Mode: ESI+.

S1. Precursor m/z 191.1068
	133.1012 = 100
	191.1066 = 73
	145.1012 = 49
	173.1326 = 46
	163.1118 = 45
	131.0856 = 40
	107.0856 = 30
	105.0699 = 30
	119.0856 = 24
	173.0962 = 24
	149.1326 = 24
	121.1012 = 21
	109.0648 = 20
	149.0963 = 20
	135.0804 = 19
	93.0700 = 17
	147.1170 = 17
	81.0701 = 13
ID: Likely formula C12H14O2 ([M+H]+, ion C12H15O2+). Retention 3.2 min.
Structure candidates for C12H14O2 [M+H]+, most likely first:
  Ligustilide, CCCC=C1OC(=O)C2=C1CCC=C2, p=36%
  something else, p=64%
Assigned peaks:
  81.0701 C6H9+
  93.0700 C7H9+ (C5H6O2 lost)
  105.0699 C8H9+ (C4H6O2 lost)
  107.0856 C8H11+ (C4H4O2 lost)
  109.0648 C7H9O+ (C5H6O lost)
  119.0856 C9H11+ (C3H4O2 lost)
  121.1012 C9H13+ (C3H2O2 lost)
  131.0856 C10H11+ (C2H4O2 lost)
  133.1012 C10H13+ (C2H2O2 lost)
  135.0804 C9H11O+ (C3H4O lost)
  145.1012 C11H13+ (CH2O2 lost)
  147.1170 C11H15+ (CO2 lost)
  149.0963 C10H13O+ (C2H2O lost)
  163.1118 C11H15O+ (CO lost)
  173.0962 C12H13O+ (H2O lost)
  191.1066 C12H15O2+ precursor

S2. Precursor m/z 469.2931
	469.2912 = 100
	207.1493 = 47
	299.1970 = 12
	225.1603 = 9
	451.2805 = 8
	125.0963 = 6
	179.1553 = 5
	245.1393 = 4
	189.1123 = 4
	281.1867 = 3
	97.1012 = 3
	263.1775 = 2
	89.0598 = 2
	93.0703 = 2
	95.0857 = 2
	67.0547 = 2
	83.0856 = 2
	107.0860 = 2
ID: Low-mass fragments fit 125.0963 C8H13O+, 97.1012 C7H13+. Retention 3.5 min.

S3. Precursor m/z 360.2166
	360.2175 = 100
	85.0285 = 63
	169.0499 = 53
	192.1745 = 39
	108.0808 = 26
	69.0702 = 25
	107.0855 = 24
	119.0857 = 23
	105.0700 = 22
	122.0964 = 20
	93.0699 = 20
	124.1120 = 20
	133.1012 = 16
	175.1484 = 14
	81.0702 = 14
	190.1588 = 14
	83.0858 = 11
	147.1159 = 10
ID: Ion formula probably C21H30NO4+. Retention 4.0 min.
Assigned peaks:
  69.0702 C5H9+
  81.0702 C6H9+
  83.0858 C6H11+
  85.0285 C4H5O2+
  93.0699 C7H9+
  105.0700 C8H9+
  107.0855 C8H11+
  108.0808 C7H10N+
  119.0857 C9H11+
  122.0964 C8H12N+
  124.1120 C8H14N+
  133.1012 C10H13+
  169.0499 C8H9O4+
  175.1484 C13H19+
  190.1588 C13H20N+
  192.1745 C13H22N+
  360.2175 C21H30NO4+ precursor

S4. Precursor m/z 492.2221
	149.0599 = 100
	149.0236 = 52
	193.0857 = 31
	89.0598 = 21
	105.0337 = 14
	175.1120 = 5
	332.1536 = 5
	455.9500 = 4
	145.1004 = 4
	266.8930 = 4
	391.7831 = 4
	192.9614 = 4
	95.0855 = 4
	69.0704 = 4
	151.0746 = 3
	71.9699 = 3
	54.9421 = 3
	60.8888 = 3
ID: Likely formula C25H30O9 ([M+NH4]+, ion C25H34NO9+). Retention 4.2 min.
Assigned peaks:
  89.0598 C4H9O2+
  105.0337 C7H5O+
  149.0236 C8H5O3+
  149.0599 C9H9O2+
  175.1120 C12H15O+
  193.0857 C11H13O3+

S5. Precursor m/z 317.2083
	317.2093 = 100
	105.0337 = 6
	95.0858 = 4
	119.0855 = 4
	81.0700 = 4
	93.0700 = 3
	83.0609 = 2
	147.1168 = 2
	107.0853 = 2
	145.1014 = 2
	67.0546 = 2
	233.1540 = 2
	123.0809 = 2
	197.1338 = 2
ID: Likely formula C18H30O3 ([M+Na]+, ion C18H30NaO3+). Another ion of the same compound would help confirm this. Retention 4.2 min.
Assigned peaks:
  67.0546 C5H7+
  81.0700 C6H9+
  93.0700 C7H9+
  95.0858 C7H11+
  105.0337 C7H5O+
  107.0853 C8H11+
  119.0855 C9H11+
  123.0809 C8H11O+
  145.1014 C11H13+
  147.1168 C11H15+
  233.1540 C15H21O2+ (C3H9NaO lost)
  317.2093 C18H30NaO3+ precursor

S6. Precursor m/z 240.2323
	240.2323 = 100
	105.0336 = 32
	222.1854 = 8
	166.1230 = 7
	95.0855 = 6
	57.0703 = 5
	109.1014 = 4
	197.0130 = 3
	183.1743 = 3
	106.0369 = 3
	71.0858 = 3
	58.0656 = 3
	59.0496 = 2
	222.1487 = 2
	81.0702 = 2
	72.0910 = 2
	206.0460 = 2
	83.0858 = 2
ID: Ion formula probably C15H30NO+. Retention 4.3 min.

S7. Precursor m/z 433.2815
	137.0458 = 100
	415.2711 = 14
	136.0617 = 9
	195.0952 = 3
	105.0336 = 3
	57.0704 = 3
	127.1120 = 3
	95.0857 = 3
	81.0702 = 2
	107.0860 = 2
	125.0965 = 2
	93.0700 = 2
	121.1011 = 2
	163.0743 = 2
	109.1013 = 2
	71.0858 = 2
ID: Ion formula probably C23H37N4O4+. Retention 4.5 min.
Assigned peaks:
  137.0458 C5H5N4O+
  415.2711 C23H35N4O3+ (H2O lost)

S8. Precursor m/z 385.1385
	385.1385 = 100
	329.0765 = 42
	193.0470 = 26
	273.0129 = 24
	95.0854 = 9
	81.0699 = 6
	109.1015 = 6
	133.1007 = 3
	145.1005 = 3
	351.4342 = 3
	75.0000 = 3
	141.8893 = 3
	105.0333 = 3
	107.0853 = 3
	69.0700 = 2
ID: Likely formula C16H27O7P ([M+Na]+, ion C16H27NaO7P+). Likely class: Organic phosphoric acids and derivatives. Retention 4.6 min.
Structure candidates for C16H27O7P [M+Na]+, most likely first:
  CCCCOP(=O)(OCCCC)Oc1cc(OC)c(O)c(OC)c1 (in silico), p=12%
  CCCCOP(=O)(OCCCC)Oc1cc(O)c(OC)c(OC)c1 (in silico), p=4%
  something else, p=84%
Assigned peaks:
  69.0700 C5H9+
  81.0699 C6H9+
  95.0854 C7H11+
  105.0333 C7H5O+
  107.0853 C8H11+
  109.1015 C8H13+
  133.1007 C10H13+
  145.1005 C11H13+
  193.0470 C8H10NaO4+
  273.0129 C8H11NaO7P+
  329.0765 C12H19NaO7P+ (C4H8 lost)
  385.1385 C16H27NaO7P+ precursor

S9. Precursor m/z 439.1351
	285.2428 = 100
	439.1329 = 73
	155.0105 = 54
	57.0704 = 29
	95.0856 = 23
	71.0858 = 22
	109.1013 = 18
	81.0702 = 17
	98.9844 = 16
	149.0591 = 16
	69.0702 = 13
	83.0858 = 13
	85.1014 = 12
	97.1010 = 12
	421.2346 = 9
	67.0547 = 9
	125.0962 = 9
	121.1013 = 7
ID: Low-mass fragments fit 125.0962 C8H13O+, 121.1013 C9H13+, 109.1013 C8H13+, 97.1010 C7H13+, 95.0856 C7H11+, 85.1014 C6H13+, 83.0858 C6H11+, 81.0702 C6H9+, 71.0858 C5H11+, 69.0702 C5H9+, 67.0547 C5H7+, 57.0704 C4H9+. Retention 4.8 min.

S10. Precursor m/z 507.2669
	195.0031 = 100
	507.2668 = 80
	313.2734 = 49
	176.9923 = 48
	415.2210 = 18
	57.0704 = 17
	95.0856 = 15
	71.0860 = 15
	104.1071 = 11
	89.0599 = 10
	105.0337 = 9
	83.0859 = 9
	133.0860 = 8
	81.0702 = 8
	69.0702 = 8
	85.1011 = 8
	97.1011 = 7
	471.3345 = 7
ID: Probably LPG 16:0, C22H45O9P, as [M+Na]+. Retention 5.4 min.
Assigned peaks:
  57.0704 C4H9+
  69.0702 C5H9+
  71.0860 C5H11+
  81.0702 C6H9+
  83.0859 C6H11+
  85.1011 C6H13+
  89.0599 C4H9O2+
  95.0856 C7H11+
  97.1011 C7H13+
  105.0337 C7H5O+
  133.0860 C6H13O3+
  176.9923 C3H7NaO5P+
  195.0031 C3H9NaO6P+
  313.2734 C19H37O3+
  415.2210 C19H37NaO6P+ (C3H8O3 lost)
  507.2668 C22H45NaO9P+ precursor

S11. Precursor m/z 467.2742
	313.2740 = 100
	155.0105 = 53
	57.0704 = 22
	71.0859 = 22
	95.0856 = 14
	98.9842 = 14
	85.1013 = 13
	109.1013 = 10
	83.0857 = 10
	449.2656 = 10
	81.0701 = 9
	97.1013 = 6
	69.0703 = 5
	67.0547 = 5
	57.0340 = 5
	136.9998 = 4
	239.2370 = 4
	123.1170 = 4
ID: Low-mass fragments fit 109.1013 C8H13+, 97.1013 C7H13+, 95.0856 C7H11+, 85.1013 C6H13+, 83.0857 C6H11+, 81.0701 C6H9+, 71.0859 C5H11+, 69.0703 C5H9+, 67.0547 C5H7+, 57.0704 C4H9+, 57.0340 C3H5O+. Retention 5.4 min.

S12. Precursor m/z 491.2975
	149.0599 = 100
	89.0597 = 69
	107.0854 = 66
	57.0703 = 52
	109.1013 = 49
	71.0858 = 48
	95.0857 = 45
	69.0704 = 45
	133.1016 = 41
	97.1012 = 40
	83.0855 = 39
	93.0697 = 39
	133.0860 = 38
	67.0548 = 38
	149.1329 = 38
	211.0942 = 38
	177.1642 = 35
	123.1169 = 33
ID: Low-mass fragments fit 149.1329 C11H17+, 133.1016 C10H13+, 133.0860 C6H13O3+, 123.1169 C9H15+, 109.1013 C8H13+, 107.0854 C8H11+, 97.1012 C7H13+, 95.0857 C7H11+, 93.0697 C7H9+, 89.0597 C4H9O2+, 83.0855 C6H11+, 71.0858 C5H11+, 69.0704 C5H9+, 67.0548 C5H7+, 57.0703 C4H9+. Possible markers: 133.0860 (polyethylene glycol unit), 89.0597 (polyethylene glycol unit). Tentative formulas, best first: C26H44NaO7+ (score 0.20, explains 100%). Retention 6.2 min.

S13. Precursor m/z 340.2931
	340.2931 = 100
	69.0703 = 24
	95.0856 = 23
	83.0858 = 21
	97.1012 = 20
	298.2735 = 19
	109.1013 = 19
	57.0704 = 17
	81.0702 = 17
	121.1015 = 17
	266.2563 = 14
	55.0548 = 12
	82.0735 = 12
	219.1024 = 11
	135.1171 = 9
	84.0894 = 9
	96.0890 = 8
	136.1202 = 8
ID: A weak lead: MG 18:1, C21H40O4, [M+H-H2O]+. What was isolated is the M+1 isotope of that ion. Retention 6.5 min.

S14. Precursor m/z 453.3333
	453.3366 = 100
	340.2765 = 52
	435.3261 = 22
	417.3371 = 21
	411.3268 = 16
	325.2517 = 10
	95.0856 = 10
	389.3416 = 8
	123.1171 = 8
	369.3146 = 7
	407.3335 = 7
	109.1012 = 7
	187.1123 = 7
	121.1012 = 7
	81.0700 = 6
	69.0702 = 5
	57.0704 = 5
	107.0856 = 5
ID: Low-mass fragments fit 123.1171 C9H15+, 121.1012 C9H13+, 109.1012 C8H13+, 107.0856 C8H11+, 95.0856 C7H11+, 81.0700 C6H9+, 69.0702 C5H9+, 57.0704 C4H9+. Retention 6.5 min.

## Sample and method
Species: Homo sapiens
Acquired on: Q Exactive
Method: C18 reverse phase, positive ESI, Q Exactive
Extract: methanol-water (4:1)
Clinical group: Staphylococcus aureus device infection
Treatment: bacteriophage therapy with antibiotics
Material: saliva swab
Time: day 3
Dataset: Bacteriophage
